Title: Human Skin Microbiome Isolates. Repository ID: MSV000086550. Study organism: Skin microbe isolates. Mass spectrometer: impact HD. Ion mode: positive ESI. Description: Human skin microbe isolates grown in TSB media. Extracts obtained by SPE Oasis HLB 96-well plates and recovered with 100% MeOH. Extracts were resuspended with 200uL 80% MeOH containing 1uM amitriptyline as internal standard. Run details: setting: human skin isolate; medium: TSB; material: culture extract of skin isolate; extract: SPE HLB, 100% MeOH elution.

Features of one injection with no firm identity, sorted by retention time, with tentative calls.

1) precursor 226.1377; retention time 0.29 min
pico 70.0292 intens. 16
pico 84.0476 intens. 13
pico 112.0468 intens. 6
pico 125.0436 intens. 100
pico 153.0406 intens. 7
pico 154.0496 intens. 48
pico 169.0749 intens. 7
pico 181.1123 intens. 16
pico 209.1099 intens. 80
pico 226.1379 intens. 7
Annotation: Neutral losses: NH3 to 209.1099.

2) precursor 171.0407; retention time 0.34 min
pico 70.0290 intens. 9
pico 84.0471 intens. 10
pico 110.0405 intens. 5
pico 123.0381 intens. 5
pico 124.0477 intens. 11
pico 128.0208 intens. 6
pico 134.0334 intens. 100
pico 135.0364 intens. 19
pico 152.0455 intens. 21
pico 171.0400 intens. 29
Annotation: Low-mass fragments fit 70.0290 C3H4NO+.

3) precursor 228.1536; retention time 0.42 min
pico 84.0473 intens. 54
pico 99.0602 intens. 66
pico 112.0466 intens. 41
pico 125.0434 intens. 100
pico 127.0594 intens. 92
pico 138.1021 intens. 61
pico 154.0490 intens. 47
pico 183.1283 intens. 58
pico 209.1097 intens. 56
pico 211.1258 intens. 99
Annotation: Neutral losses: NH3 to 211.1258. Low-mass fragments fit 138.1021 C7H12N3+.
